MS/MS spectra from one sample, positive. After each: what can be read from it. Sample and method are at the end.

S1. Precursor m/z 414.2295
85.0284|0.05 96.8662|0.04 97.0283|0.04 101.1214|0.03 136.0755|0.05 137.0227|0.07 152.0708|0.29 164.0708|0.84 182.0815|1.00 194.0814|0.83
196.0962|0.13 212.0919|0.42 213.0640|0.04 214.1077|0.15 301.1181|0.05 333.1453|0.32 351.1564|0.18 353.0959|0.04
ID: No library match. Tentative formulas, best first: C24H32NO5+ (68% of fragment height). Low-mass fragments fit 152.0708 C8H10NO2+. Retention time: 1.5 min.

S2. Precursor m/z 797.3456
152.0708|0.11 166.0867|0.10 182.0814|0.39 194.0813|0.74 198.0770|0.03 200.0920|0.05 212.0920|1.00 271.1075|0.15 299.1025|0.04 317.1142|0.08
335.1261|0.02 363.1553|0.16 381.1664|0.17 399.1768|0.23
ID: Best ion formula, uncertain: C36H53N4O16+. (p = 0.51). Retention time: 1.7 min.
Peak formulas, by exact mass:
  399.1768: C18H27N2O8+
  381.1664: C18H25N2O7+
  363.1553: C18H23N2O6+
  317.1142: C16H17N2O5+
  299.1025: C16H15N2O4+
  271.1075: C15H15N2O3+
  212.0920: C10H14NO4+
  200.0920: C9H14NO4+
  194.0813: C10H12NO3+
  182.0814: C9H12NO3+
  166.0867: C9H12NO2+
  152.0708: C8H10NO2+

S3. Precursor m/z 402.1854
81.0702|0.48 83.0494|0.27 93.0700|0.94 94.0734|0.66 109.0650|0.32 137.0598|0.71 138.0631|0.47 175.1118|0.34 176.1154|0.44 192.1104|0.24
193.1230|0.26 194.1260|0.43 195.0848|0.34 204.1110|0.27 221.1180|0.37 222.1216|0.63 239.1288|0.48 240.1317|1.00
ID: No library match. Formula: undetermined. Precursor loses C6H10O5 to 240.1317, C6H12O6 to 222.1216. Low-mass fragments fit 109.0650 C7H9O+, 93.0700 C7H9+, 83.0494 C5H7O+, 81.0702 C6H9+. Retention time: 1.7 min.

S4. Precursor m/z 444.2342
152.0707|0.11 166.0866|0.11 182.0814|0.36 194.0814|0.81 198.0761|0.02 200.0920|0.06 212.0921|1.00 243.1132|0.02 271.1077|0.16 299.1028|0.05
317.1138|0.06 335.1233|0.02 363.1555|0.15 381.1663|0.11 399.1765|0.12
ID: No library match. Tentative formulas, best first: C20H34N3O8+ (81% of fragment height). Precursor loses C2H7N to 399.1765. Low-mass fragments fit 166.0866 C9H12NO2+, 152.0707 C8H10NO2+. Retention time: 1.7 min.

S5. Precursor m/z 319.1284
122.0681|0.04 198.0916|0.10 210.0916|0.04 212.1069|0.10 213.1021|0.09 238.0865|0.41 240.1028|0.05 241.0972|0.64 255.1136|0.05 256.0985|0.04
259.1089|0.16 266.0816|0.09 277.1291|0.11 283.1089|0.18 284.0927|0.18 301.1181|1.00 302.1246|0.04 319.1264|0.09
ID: Best ion formula, uncertain: C16H19N2O5+. Another ion of the same compound would help confirm this. (p = 0.64). Retention time: 1.8 min.
Peak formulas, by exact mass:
  319.1264: C16H19N2O5+ (precursor)
  301.1181: C16H17N2O4+ (loss of H2O)
  284.0927: C16H14NO4+ (loss of H2O + NH3)
  283.1089: C16H15N2O3+ (loss of 2 H2O)
  266.0816: C16H12NO3+ (loss of 2 H2O + NH3)
  259.1089: C14H15N2O3+ (loss of C2H4O2)
  255.1136: C15H15N2O2+ (loss of CH2O2 + H2O)
  241.0972: C14H13N2O2+ (loss of C2H6O3)
  240.1028: C15H14NO2+ (loss of CH5NO3)
  238.0865: C15H12NO2+ (loss of CH7NO3)
  213.1021: C13H13N2O+ (loss of C3H6O4)
  212.1069: C14H14NO+ (loss of C2H5NO4)
  210.0916: C14H12NO+ (loss of C2H7NO4)
  198.0916: C13H12NO+ (loss of C3H7NO4)

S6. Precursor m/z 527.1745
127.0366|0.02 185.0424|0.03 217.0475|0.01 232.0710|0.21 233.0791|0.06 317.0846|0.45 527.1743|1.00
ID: Tentatively COc1cc(C=CCO)cc(OC)c1OC1OC(CO)C(O)C(O)C1OC1OCC(O)(CO)C1O or a related isomer (C22H32O13, [M+Na]+). Likely class: Organooxygen compounds. (p = 0.51). Retention time: 1.8 min.
Peak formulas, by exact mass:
  527.1743: C22H32NaO13+ (precursor)
  317.0846: C11H18NaO9+
  233.0791: C11H14NaO4+
  232.0710: C11H13NaO4+•
  185.0424: C6H10NaO5+
  127.0366: C4H8NaO3+
Structure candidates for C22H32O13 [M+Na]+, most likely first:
  COc1cc(C=CCO)cc(OC)c1OC1OC(CO)C(O)C(O)C1OC1OCC(O)(CO)C1O, p=0.19
  Tinosinen, COc1cc(C=CCO)cc(OC)c1OC1OC(CO)C(O)C(OC2OCC(O)(CO)C2O)C1O, p=0.16
  COc1cc(C=CCO)cc(OC)c1OC1OC(CO)C(O)C(OC2OCC(O)(OC)C2O)C1O, p=0.04
  other, p=0.61

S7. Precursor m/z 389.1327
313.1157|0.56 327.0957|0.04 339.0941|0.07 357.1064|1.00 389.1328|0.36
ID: C17H22N2NaO7+; most likely C17H22N2O7 as [M+Na]+. No structure assigned. Another ion of the same compound would help confirm this. (p = 0.87). Retention time: 1.8 min.
Peak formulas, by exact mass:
  389.1328: C17H22N2NaO7+ (precursor)
  357.1064: C16H18N2NaO6+ (loss of CH4O)
  313.1157: C15H18N2NaO4+ (loss of C2H4O3)

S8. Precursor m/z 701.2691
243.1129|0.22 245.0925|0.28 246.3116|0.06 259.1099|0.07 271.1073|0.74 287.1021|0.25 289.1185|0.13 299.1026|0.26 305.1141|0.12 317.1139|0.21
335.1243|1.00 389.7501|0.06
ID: Best ion formula, uncertain: C32H45O17+. Another ion of the same compound would help confirm this. Much of the strong signal is not assigned to this ion. Retention time: 1.9 min.

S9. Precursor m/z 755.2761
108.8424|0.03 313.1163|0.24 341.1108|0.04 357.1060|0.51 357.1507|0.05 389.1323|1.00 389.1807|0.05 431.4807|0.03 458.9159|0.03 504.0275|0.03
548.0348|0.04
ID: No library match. Tentative formulas, best first: C29H48N4O17P+ (81% of fragment height). Retention time: 1.9 min.

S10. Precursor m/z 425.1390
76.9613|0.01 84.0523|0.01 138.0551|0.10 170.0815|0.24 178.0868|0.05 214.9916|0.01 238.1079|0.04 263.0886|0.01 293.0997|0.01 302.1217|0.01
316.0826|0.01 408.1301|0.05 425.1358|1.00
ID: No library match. Tentative formulas, best first: C19H25N2O7S+ (76% of fragment height). Low-mass fragments fit 170.0815 C8H12NO3+, 138.0551 C7H8NO2+. Retention time: 1.9 min.

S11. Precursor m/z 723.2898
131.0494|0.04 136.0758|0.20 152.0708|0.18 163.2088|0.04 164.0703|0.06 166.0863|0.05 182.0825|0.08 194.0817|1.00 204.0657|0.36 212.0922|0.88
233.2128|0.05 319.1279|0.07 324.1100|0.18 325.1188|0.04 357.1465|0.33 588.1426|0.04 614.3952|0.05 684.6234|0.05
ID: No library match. Formula: undetermined. Low-mass fragments fit 152.0708 C8H10NO2+, 136.0758 C8H10NO+. Retention time: 2.0 min.

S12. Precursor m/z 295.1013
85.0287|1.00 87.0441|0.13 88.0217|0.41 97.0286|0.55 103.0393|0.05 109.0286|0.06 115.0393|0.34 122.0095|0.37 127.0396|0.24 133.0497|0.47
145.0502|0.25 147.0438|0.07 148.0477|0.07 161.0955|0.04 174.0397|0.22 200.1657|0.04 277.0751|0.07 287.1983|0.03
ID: C11H19O9+; most likely C11H18O9 as [M+H]+. No structure assigned. (p = 0.72). Retention time: 2.0 min.
Peak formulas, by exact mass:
  147.0438: C9H7O2+ (loss of C2H12O7)
  145.0502: C6H9O4+ (loss of C5H10O5)
  133.0497: C5H9O4+ (loss of C6H10O5)
  127.0396: C6H7O3+ (loss of C5H12O6)
  115.0393: C5H7O3+ (loss of C6H12O6)
  109.0286: C6H5O2+ (loss of C5H14O7)
  103.0393: C4H7O3+ (loss of C7H12O6)
  97.0286: C5H5O2+ (loss of C6H14O7)
  87.0441: C4H7O2+
  85.0287: C4H5O2+

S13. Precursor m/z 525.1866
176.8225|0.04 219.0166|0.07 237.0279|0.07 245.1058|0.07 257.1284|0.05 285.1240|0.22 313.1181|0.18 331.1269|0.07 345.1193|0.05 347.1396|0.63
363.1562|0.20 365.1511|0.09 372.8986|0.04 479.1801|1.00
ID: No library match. Tentative formulas, best first: C27H29N2O9+ (93% of fragment height). The first would be C27H28N2O9 as [M+H]+. If C27H29N2O9+: main product ions: 479.1801 C26H27N2O7+, 365.1511 C21H21N2O4+, 363.1562 C18H23N2O6+, 347.1396 C21H19N2O3+, 345.1193 C15H21O9+, 313.1181 C17H17N2O4+, 285.1240 C16H17N2O3+, 257.1284 C15H17N2O2+. Precursor loses CH2O2 to 479.1801. Retention time: 2.1 min.

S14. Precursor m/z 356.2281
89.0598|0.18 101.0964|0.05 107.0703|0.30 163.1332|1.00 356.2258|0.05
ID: Best ion formula, uncertain: C15H34NO8+. (p = 0.70). Retention time: 2.2 min.
Peak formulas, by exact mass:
  356.2258: C15H34NO8+ (precursor)
  163.1332: C8H19O3+ (loss of C7H15NO5)
  107.0703: C4H11O3+
  101.0964: C6H13O+
  89.0598: C4H9O2+

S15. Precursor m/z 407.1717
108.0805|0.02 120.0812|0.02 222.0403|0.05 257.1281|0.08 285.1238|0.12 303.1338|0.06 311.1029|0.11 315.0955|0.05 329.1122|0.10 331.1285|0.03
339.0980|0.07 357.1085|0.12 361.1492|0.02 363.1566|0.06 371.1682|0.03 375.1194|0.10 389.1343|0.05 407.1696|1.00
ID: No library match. Formula: undetermined. Low-mass fragments fit 120.0812 C8H10N+, 108.0805 C7H10N+. Retention time: 2.3 min.

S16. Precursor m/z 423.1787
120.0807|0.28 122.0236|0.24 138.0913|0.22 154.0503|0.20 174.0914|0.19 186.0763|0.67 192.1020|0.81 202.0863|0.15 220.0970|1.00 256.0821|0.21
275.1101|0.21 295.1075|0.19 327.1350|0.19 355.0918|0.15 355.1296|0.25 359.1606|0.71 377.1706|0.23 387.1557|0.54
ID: Likely calcium adduct ion: CaC17H32N2O6Na+. (p = 0.53). Retention time: 2.4 min.

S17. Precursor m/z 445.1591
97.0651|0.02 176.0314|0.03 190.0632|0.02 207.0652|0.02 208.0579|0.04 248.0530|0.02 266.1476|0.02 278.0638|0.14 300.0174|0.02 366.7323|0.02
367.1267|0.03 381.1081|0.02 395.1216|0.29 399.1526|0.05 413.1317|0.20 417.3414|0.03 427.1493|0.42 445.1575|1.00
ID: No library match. Tentative formulas, best first: C20H26N2NaO8+ (85% of fragment height). The first would be C20H26N2O8 as [M+Na]+. If C20H26N2NaO8+: peaks explained: 427.1493 C20H24N2NaO7+, 413.1317 C19H22N2NaO7+, 399.1526 C19H24N2NaO6+, 367.1267 C18H20N2NaO5+, 278.0638 C11H13NNaO6+, 248.0530 C10H11NNaO5+, 208.0579 C8H11NNaO4+, 207.0652 C11H11O4+, 190.0632 C12H9NNa+, 176.0314 C7H7NNaO3+, 97.0651 C6H9O+. Precursor loses H2O to 427.1493, CH4O to 413.1317, CH2O2 to 399.1526. Retention time: 2.4 min.

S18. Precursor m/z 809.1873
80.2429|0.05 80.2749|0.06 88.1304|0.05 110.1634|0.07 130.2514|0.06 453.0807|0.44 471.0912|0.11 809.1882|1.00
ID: [M+Na]+ of C37H38O19; probably COc1cc(C=CC(=O)OCC2OC(OC3C(c4c(O)cc5oc(-c6ccc(O)c(O)c6)cc(=O)c5c4O)OC(CO)C(O)C3O)C(O)C(O)C2O)ccc1O or a near isomer. Likely class: Flavonoids. Another ion of the same compound would help confirm this. (p = 0.88). Retention time: 2.5 min.

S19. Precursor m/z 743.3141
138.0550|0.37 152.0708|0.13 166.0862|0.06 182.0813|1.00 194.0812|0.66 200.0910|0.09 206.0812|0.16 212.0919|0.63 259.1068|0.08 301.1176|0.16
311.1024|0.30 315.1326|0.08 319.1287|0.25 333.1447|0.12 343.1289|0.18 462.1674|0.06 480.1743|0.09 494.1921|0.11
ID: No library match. Tentative formulas, best first: C36H47N4O13+ (97% of fragment height). Low-mass fragments fit 152.0708 C8H10NO2+, 138.0550 C7H8NO2+. Retention time: 2.5 min.

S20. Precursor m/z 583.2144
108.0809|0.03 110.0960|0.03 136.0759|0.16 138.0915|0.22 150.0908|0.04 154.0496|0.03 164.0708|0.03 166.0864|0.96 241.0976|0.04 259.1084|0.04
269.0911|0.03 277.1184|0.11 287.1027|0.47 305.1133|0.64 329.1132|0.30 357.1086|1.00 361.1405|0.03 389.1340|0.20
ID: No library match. Tentative formulas, best first: C26H35N2O13+ (93% of fragment height). The first would be C26H31NO13 as [M+NH4]+. If C26H35N2O13+: assigned ions: 389.1340 C19H21N2O7+, 357.1086 C18H17N2O6+, 329.1132 C17H17N2O5+, 305.1133 C15H17N2O5+, 287.1027 C15H15N2O4+, 277.1184 C14H17N2O4+, 259.1084 C14H15N2O3+, 166.0864 C9H12NO2+, 138.0915 C8H12NO+, 136.0759 C8H10NO+. Retention time: 2.5 min.

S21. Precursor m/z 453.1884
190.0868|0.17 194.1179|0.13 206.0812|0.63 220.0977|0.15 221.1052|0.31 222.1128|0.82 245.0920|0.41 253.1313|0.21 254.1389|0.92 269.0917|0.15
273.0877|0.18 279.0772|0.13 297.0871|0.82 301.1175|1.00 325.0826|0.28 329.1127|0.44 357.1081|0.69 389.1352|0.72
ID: Best ion formula, uncertain: C21H29N2O9+. (p = 0.59). Retention time: 2.5 min.
Peak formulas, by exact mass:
  389.1352: C19H21N2O7+ (loss of C2H8O2)
  357.1081: C18H17N2O6+ (loss of C3H12O3)
  301.1175: C16H17N2O4+ (loss of C5H12O5)
  273.0877: C14H13N2O4+ (loss of C7H16O5)
  254.1389: C13H20NO4+ (loss of C8H9NO5)
  253.1313: C13H19NO4+•
  245.0920: C13H13N2O3+
  222.1128: C12H16NO3+
  221.1052: C12H15NO3+•
  220.0977: C12H14NO3+
  206.0812: C11H12NO3+
  194.1179: C11H16NO2+
  190.0868: C11H12NO2+

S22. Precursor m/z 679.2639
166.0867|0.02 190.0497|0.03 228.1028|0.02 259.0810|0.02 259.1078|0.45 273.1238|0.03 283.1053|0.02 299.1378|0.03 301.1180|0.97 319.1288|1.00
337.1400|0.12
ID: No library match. Tentative formulas, best first: C37H40N2NaO9+ (92% of fragment height). Retention time: 2.6 min.

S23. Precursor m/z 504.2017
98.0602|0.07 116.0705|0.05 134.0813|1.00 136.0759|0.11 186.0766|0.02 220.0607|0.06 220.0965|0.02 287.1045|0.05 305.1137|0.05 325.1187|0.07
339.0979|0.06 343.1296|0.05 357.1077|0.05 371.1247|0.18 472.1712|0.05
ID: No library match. Tentative formulas, best first: C21H34N3O9S+ (90% of fragment height). Low-mass fragments fit 136.0759 C8H10NO+, 134.0813 C5H12NO3+, 116.0705 C5H10NO2+, 98.0602 C5H8NO+. Retention time: 2.6 min.

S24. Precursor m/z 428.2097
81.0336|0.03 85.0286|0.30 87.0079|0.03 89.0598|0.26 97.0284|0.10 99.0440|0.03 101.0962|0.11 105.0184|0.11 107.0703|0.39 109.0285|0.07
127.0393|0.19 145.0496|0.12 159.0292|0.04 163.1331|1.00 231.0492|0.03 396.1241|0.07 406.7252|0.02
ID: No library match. Tentative formulas, best first: C21H34NO6S+ (87% of fragment height). Low-mass fragments fit 163.1331 C8H19O3+, 145.0496 C6H9O4+, 127.0393 C6H7O3+, 109.0285 C6H5O2+, 107.0703 C4H11O3+, 105.0184 C3H5O4+, 101.0962 C6H13O+, 97.0284 C5H5O2+, 89.0598 C4H9O2+, 85.0286 C4H5O2+. Retention time: 2.6 min.

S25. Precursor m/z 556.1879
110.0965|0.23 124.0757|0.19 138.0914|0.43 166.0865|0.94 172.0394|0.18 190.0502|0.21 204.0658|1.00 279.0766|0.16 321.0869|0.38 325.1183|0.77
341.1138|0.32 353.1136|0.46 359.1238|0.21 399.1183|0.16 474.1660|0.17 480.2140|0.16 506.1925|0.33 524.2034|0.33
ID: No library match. Formula: undetermined. Low-mass fragments fit 138.0914 C8H12NO+, 124.0757 C7H10NO+, 110.0965 C7H12N+. Retention time: 2.7 min.

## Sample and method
Sample origin: Cucumis melo
Acquired on: Q Exactive
Material: leaf 6
Treatment: Pseudomonas 3610
Project: bacterized plants
